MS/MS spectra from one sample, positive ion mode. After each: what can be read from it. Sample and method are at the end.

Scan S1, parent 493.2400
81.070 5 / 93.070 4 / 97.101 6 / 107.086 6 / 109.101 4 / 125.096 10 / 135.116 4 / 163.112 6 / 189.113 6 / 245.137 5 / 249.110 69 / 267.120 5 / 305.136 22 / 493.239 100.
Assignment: Likely formula C24H38O9 ([M+Na]+, ion C24H38NaO9+). RT 4.4 min.
Annotated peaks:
  m/z 493.239 precursor
  m/z 305.136 C15H22NaO5+
  m/z 267.120 C12H20NaO5+
  m/z 249.110 C12H18NaO4+
  m/z 189.113 C9H17O4+
  m/z 163.112 C11H15O+
  m/z 135.116 C10H15+
  m/z 125.096 C8H13O+
  m/z 109.101 C8H13+
  m/z 107.086 C8H11+
  m/z 97.101 C7H13+
  m/z 93.070 C7H9+
  m/z 81.070 C6H9+

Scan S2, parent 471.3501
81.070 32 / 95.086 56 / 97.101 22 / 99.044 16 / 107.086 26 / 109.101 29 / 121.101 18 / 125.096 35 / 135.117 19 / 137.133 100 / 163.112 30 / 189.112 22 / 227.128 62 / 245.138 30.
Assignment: Ranked ion formulas (unconfirmed): C27H51O4S+ (score 0.51, explains 95%). If right, neutral C27H50O4S, [M+H]+. If C27H51O4S+: main product ions: 227.128 C12H19O4+, 189.112 C9H17O4+, 163.112 C11H15O+, 137.133 C10H17+, 135.117 C10H15+, 125.096 C8H13O+, 109.101 C8H13+, 107.086 C8H11+, 99.044 C5H7O2+, 97.101 C7H13+, 95.086 C7H11+, 81.070 C6H9+. RT 4.3 min.

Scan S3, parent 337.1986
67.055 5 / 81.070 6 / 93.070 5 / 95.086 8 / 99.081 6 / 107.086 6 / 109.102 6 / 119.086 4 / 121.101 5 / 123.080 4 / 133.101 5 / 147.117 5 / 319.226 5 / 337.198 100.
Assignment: Ion formula probably C17H30NaO5+. Another ion of the same compound would help confirm this. RT 4.3 min.
Annotated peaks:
  m/z 337.198 precursor
  m/z 147.117 C11H15+
  m/z 123.080 C8H11O+
  m/z 119.086 C9H11+
  m/z 109.102 C8H13+
  m/z 107.086 C8H11+
  m/z 99.081 C6H11O+
  m/z 95.086 C7H11+
  m/z 93.070 C7H9+
  m/z 81.070 C6H9+
  m/z 67.055 C5H7+

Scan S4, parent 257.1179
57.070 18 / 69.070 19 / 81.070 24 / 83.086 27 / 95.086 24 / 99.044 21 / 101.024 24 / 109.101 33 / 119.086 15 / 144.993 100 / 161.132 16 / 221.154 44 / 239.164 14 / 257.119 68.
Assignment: Ion formula probably C11H22NaO3S+. RT 4.3 min.
Annotated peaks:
  m/z 257.119 precursor
  m/z 144.993 C3H6NaO3S+
  m/z 119.086 C9H11+
  m/z 109.101 C8H13+
  m/z 101.024 C4H5O3+
  m/z 99.044 C5H7O2+
  m/z 95.086 C7H11+
  m/z 83.086 C6H11+
  m/z 81.070 C6H9+
  m/z 69.070 C5H9+
  m/z 57.070 C4H9+

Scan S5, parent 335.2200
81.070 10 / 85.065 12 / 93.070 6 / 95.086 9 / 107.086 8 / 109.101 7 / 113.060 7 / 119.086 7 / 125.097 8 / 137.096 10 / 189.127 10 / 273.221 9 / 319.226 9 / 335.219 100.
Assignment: Ranked ion formulas (unconfirmed): C20H31O4+ (score 0.88, explains 100%). If C20H31O4+: fragment formulas: 273.221 C19H29O+, 189.127 C13H17O+, 137.096 C9H13O+, 125.097 C8H13O+, 119.086 C9H11+, 113.060 C6H9O2+, 109.101 C8H13+, 107.086 C8H11+, 95.086 C7H11+, 93.070 C7H9+, 85.065 C5H9O+, 81.070 C6H9+. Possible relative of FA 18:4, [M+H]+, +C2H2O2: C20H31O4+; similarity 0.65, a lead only. RT 4.4 min.

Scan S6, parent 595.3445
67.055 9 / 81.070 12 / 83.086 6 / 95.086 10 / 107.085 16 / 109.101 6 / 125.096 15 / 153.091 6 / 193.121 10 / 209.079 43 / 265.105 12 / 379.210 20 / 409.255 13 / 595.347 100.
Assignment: Ion formula probably C30H52NaO10+. Another ion of the same compound would help confirm this. RT 4.3 min.
Annotated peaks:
  m/z 595.347 precursor
  m/z 409.255 C21H38NaO6+
  m/z 265.105 C12H18NaO5+
  m/z 209.079 C9H14NaO4+
  m/z 153.091 C9H13O2+
  m/z 125.096 C8H13O+
  m/z 109.101 C8H13+
  m/z 107.085 C8H11+
  m/z 95.086 C7H11+
  m/z 83.086 C6H11+
  m/z 81.070 C6H9+
  m/z 67.055 C5H7+

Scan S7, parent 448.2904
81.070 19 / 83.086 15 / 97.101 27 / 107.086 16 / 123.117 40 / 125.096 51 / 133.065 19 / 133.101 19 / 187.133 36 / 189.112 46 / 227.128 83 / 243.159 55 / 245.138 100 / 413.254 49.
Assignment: Ion formula probably C22H42NO8+. RT 4.3 min.
Annotated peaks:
  m/z 413.254 C22H37O7+ (loss of H2O + NH3)
  m/z 245.138 C12H21O5+
  m/z 243.159 C13H23O4+
  m/z 227.128 C12H19O4+
  m/z 189.112 C9H17O4+
  m/z 187.133 C10H19O3+
  m/z 133.065 C9H9O+
  m/z 125.096 C8H13O+
  m/z 123.117 C9H15+
  m/z 107.086 C8H11+
  m/z 97.101 C7H13+
  m/z 83.086 C6H11+
  m/z 81.070 C6H9+

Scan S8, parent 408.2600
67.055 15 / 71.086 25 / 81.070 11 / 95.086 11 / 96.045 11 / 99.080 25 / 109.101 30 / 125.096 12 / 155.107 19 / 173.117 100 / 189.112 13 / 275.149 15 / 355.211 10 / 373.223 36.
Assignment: Ion formula probably C19H38NO8+. RT 4.3 min.
Annotated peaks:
  m/z 373.223 C19H33O7+ (loss of H2O + NH3)
  m/z 355.211 C19H31O6+ (loss of 2 H2O + NH3)
  m/z 275.149 C13H23O6+
  m/z 189.112 C9H17O4+
  m/z 173.117 C9H17O3+
  m/z 155.107 C9H15O2+
  m/z 125.096 C8H13O+
  m/z 109.101 C8H13+
  m/z 99.080 C6H11O+
  m/z 95.086 C7H11+
  m/z 81.070 C6H9+
  m/z 71.086 C5H11+
  m/z 67.055 C5H7+

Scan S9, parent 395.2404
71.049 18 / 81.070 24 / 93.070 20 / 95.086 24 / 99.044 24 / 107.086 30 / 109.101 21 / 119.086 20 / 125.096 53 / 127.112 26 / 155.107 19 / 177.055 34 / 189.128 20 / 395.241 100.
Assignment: Ion formula probably C22H35O6+. Another ion of the same compound would help confirm this. RT 4.3 min.
Annotated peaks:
  m/z 395.241 precursor
  m/z 189.128 C13H17O+
  m/z 177.055 C10H9O3+
  m/z 155.107 C9H15O2+
  m/z 127.112 C8H15O+
  m/z 125.096 C8H13O+
  m/z 119.086 C9H11+
  m/z 109.101 C8H13+
  m/z 107.086 C8H11+
  m/z 99.044 C5H7O2+
  m/z 95.086 C7H11+
  m/z 93.070 C7H9+
  m/z 81.070 C6H9+
  m/z 71.049 C4H7O+

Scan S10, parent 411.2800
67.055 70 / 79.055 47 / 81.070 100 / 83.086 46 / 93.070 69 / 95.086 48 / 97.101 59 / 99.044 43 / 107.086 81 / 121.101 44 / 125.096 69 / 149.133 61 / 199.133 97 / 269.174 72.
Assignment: Small ions: 149.133 C11H17+, 125.096 C8H13O+, 107.086 C8H11+, 99.044 C5H7O2+, 97.101 C7H13+, 95.086 C7H11+, 93.070 C7H9+, 83.086 C6H11+, 81.070 C6H9+, 79.055 C6H7+, 67.055 C5H7+. RT 4.3 min.

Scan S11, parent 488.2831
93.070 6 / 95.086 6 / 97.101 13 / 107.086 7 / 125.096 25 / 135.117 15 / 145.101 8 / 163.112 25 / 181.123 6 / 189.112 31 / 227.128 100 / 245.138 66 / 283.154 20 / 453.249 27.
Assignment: Ion formula probably C24H42NO9+. Another ion of the same compound would help confirm this. RT 4.4 min.
Annotated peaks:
  m/z 453.249 C24H37O8+ (loss of H2O + NH3)
  m/z 283.154 C15H23O5+
  m/z 245.138 C12H21O5+
  m/z 227.128 C12H19O4+
  m/z 189.112 C9H17O4+
  m/z 181.123 C11H17O2+
  m/z 163.112 C11H15O+
  m/z 145.101 C11H13+
  m/z 135.117 C10H15+
  m/z 125.096 C8H13O+
  m/z 107.086 C8H11+
  m/z 97.101 C7H13+
  m/z 95.086 C7H11+
  m/z 93.070 C7H9+

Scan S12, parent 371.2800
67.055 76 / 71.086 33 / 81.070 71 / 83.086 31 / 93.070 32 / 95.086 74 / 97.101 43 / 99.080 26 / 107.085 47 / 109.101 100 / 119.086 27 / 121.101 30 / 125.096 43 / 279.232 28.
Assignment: The ion is C21H39O5+. RT 4.4 min.
Annotated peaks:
  m/z 279.232 C18H31O2+ (loss of C3H8O3)
  m/z 125.096 C8H13O+
  m/z 119.086 C9H11+
  m/z 109.101 C8H13+
  m/z 107.085 C8H11+
  m/z 99.080 C6H11O+
  m/z 97.101 C7H13+
  m/z 95.086 C7H11+
  m/z 93.070 C7H9+
  m/z 83.086 C6H11+
  m/z 81.070 C6H9+
  m/z 71.086 C5H11+
  m/z 67.055 C5H7+

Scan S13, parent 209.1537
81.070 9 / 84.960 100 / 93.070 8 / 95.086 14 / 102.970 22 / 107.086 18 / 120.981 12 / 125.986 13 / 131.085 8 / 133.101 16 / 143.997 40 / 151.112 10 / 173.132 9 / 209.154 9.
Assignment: The ion is C13H21O2+. A better scan would help confirm this. Some main peaks are unassigned, so the spectrum may be mixed. RT 4.4 min.

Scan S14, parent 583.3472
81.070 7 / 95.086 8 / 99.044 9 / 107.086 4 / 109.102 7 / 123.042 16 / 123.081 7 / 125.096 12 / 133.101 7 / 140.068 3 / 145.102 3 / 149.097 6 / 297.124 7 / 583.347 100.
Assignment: Small ions: 149.097 C10H13O+, 145.102 C11H13+, 125.096 C8H13O+, 123.081 C8H11O+, 109.102 C8H13+, 107.086 C8H11+, 99.044 C5H7O2+, 95.086 C7H11+, 81.070 C6H9+. RT 4.3 min.

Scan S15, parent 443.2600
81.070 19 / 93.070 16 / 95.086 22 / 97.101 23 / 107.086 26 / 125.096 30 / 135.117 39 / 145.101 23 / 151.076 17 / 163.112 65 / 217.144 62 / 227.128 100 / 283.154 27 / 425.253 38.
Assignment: Small ions: 163.112 C11H15O+, 145.101 C11H13+, 135.117 C10H15+, 125.096 C8H13O+, 107.086 C8H11+, 97.101 C7H13+, 95.086 C7H11+, 93.070 C7H9+, 81.070 C6H9+. RT 4.3 min.

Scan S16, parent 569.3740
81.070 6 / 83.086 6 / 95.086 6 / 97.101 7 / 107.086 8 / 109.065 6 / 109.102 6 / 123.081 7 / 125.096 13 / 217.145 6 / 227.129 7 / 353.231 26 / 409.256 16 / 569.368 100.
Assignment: Small ions: 125.096 C8H13O+, 123.081 C8H11O+, 109.102 C8H13+, 109.065 C7H9O+, 107.086 C8H11+, 97.101 C7H13+, 95.086 C7H11+, 83.086 C6H11+, 81.070 C6H9+. RT 4.3 min.

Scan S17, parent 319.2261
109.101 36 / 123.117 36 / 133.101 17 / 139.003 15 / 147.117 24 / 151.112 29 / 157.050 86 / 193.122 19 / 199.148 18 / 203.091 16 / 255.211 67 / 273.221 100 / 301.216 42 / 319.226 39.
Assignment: Likely formula C20H30O3 ([M+H]+, ion C20H31O3+). Class: Prenol lipids. RT 4.4 min.
Ranked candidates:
  0.12 Isosteviol, CC12CCC3C(CCC4C(C)(C(=O)O)CCCC34C)(CC1=O)C2 as [M+H]+
  0.09 Steviol, C=C1CC23CCC4C(C)(C(=O)O)CCCC4(C)C2CCC1(O)C3 as [M+H]+
  0.07 C=C1CCC2C(C)(C(=O)O)CCCC2(C)C1CCC(=CCO)CO as [M+H-H2O]+
  0.05 CC(C)C1=CC2(O)CCC3C(C)(C)CCCC34C(=O)OC24CC1 as [M+H]+
  0.67 none of these
Annotated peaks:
  m/z 319.226 precursor
  m/z 301.216 C20H29O2+ (loss of H2O)
  m/z 273.221 C19H29O+ (loss of CH2O2)
  m/z 255.211 C19H27+ (loss of CH2O2 + H2O)
  m/z 199.148 C15H19+
  m/z 193.122 C12H17O2+
  m/z 151.112 C10H15O+
  m/z 147.117 C11H15+
  m/z 123.117 C9H15+
  m/z 109.101 C8H13+

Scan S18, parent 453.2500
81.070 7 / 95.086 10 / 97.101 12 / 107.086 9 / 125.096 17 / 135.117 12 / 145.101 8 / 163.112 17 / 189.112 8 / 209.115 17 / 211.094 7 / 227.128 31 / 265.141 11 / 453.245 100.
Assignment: Possibly a dimer of the ion at 227.128. Small ions: 163.112 C11H15O+, 145.101 C11H13+, 135.117 C10H15+, 107.086 C8H11+, 97.101 C7H13+, 95.086 C7H11+, 81.070 C6H9+. Ranked ion formulas (unconfirmed): C25H33N4O4+ (score 0.38, explains 90%). RT 4.3 min.

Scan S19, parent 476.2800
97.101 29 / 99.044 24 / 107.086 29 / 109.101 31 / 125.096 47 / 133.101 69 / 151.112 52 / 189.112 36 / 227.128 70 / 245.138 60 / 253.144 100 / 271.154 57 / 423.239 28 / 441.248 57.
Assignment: Small ions: 151.112 C10H15O+, 125.096 C8H13O+, 109.101 C8H13+, 107.086 C8H11+, 99.044 C5H7O2+, 97.101 C7H13+. RT 4.3 min.

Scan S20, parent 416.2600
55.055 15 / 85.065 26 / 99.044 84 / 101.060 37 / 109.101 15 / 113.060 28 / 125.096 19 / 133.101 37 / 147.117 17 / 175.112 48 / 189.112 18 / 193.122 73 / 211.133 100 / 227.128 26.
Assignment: Small ions: 147.117 C11H15+, 109.101 C8H13+, 101.060 C5H9O2+, 99.044 C5H7O2+, 85.065 C5H9O+, 55.055 C4H7+. RT 4.3 min.

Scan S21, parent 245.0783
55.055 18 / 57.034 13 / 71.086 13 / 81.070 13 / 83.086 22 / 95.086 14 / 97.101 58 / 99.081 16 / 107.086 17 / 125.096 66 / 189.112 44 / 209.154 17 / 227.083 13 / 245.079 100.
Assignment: Ion formula probably C12H14NaO4+. A better scan would help confirm this. RT 4.4 min.
Annotated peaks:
  m/z 245.079 precursor
  m/z 125.096 C8H13O+
  m/z 107.086 C8H11+
  m/z 99.081 C6H11O+
  m/z 95.086 C7H11+
  m/z 83.086 C6H11+
  m/z 81.070 C6H9+
  m/z 71.086 C5H11+
  m/z 57.034 C3H5O+
  m/z 55.055 C4H7+

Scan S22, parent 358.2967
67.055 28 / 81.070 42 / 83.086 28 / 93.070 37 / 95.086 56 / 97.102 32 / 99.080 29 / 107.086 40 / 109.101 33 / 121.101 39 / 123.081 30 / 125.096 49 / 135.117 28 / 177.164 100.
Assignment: Likely formula C20H36O4 ([M+NH4]+, ion C20H40NO4+). RT 4.3 min.
Annotated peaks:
  m/z 177.164 C13H21+
  m/z 135.117 C10H15+
  m/z 125.096 C8H13O+
  m/z 123.081 C8H11O+
  m/z 109.101 C8H13+
  m/z 107.086 C8H11+
  m/z 99.080 C6H11O+
  m/z 97.102 C7H13+
  m/z 95.086 C7H11+
  m/z 93.070 C7H9+
  m/z 83.086 C6H11+
  m/z 81.070 C6H9+
  m/z 67.055 C5H7+

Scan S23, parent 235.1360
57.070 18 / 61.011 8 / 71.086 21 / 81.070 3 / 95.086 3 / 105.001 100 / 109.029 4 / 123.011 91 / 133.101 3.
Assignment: Likely formula C11H22O3S ([M+H]+, ion C11H23O3S+). A better scan would help confirm this. RT 4.3 min.
Annotated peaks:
  m/z 123.011 C3H7O3S+
  m/z 105.001 C3H5O2S+
  m/z 71.086 C5H11+
  m/z 61.011 C2H5S+
  m/z 57.070 C4H9+

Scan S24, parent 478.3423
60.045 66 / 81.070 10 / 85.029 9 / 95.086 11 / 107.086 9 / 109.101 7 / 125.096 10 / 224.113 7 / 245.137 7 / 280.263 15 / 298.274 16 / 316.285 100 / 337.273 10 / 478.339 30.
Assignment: Small ions: 109.101 C8H13+, 107.086 C8H11+, 95.086 C7H11+, 85.029 C4H5O2+, 81.070 C6H9+, 60.045 C2H6NO+. RT 4.4 min.

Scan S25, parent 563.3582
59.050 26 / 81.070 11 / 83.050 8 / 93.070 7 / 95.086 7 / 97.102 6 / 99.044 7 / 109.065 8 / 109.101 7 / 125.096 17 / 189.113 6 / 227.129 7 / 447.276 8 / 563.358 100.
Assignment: Ranked ion formulas (unconfirmed): C32H51O8+ (score 0.81, explains 100%). If C32H51O8+: peaks explained: 447.276 C26H39O6+, 227.129 C12H19O4+, 189.113 C9H17O4+, 125.096 C8H13O+, 109.101 C8H13+, 109.065 C7H9O+, 99.044 C5H7O2+, 97.102 C7H13+, 95.086 C7H11+, 93.070 C7H9+, 83.050 C5H7O+, 81.070 C6H9+, 59.050 C3H7O+. RT 4.3 min.

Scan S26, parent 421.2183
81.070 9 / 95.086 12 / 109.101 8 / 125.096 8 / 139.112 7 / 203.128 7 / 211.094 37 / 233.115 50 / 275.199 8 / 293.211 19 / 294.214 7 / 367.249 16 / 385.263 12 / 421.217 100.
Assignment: Small ions: 139.112 C9H15O+, 109.101 C8H13+, 95.086 C7H11+, 81.070 C6H9+. RT 4.3 min.

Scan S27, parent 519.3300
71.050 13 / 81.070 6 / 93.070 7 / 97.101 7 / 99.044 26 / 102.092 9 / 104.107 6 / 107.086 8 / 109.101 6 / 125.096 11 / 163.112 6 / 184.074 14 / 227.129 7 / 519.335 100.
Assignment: Small ions: 163.112 C11H15O+, 109.101 C8H13+, 107.086 C8H11+, 104.107 C5H14NO+, 102.092 C5H12NO+, 99.044 C5H7O2+, 97.101 C7H13+, 93.070 C7H9+, 81.070 C6H9+, 71.050 C4H7O+. Possible markers: 104.107 (choline). RT 4.3 min.

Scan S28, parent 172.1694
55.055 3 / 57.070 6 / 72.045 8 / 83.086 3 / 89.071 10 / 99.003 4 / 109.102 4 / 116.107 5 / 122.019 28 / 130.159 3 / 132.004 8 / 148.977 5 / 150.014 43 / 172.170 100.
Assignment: The ion is C10H22NO+. RT 4.3 min.

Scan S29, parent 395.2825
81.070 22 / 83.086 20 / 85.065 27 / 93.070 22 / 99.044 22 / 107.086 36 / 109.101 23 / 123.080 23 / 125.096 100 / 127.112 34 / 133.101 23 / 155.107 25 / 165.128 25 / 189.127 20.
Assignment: Ranked ion formulas (unconfirmed): C20H43O5S+ (score 0.56, explains 100%). If right, neutral C20H42O5S, [M+H]+. If C20H43O5S+: assigned ions: 189.127 C13H17O+, 165.128 C11H17O+, 155.107 C9H15O2+, 127.112 C8H15O+, 125.096 C8H13O+, 123.080 C8H11O+, 109.101 C8H13+, 107.086 C8H11+, 99.044 C5H7O2+, 93.070 C7H9+, 85.065 C5H9O+, 83.086 C6H11+, 81.070 C6H9+. RT 4.2 min.

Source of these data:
Source: Homo sapiens
Mass spectrometer: Q Exactive
This injection: material: oral cavity; method: C18 positive ESI, Q Exactive; extract: ethanol-water (9:1); clinical group: healthy
Project: Amerindians UrbanizationGradient
